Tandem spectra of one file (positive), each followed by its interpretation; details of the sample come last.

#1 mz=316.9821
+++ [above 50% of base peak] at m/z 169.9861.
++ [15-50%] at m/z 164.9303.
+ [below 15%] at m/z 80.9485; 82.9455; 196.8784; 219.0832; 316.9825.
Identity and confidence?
Likely inorganic or metal-containing ion. Estimated probability 0.80. RT = 0.3 min

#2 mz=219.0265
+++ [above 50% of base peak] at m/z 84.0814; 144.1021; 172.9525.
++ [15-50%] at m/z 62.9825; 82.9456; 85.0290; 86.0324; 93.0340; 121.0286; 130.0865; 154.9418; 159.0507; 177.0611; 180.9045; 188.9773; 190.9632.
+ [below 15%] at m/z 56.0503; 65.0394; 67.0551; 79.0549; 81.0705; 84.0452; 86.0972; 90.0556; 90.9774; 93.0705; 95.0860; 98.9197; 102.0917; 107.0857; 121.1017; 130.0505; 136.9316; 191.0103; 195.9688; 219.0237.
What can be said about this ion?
Low-mass fragments fit 93.0340 C6H5O+, 90.0556 C3H8NO2+, 85.0290 C4H5O2+, 79.0549 C6H7+, 67.0551 C5H7+, 65.0394 C5H5+. Formula: undetermined. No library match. RT = 0.4 min

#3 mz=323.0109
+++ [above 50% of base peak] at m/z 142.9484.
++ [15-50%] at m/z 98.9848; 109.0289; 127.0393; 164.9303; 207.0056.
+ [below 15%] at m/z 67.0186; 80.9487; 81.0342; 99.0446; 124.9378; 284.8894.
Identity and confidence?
Likely inorganic or metal-containing ion. Estimated probability 0.80. RT = 0.4 min

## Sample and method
Organism: Mus musculus
Instrument: Q Exactive Plus
Treatment: uninfected control
Material: lung tissue
Extract: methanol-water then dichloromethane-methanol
Latitude and longitude as deposited: 35.19 N, 97.44 W
Method: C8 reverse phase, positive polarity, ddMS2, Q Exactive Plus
Health: healthy
Data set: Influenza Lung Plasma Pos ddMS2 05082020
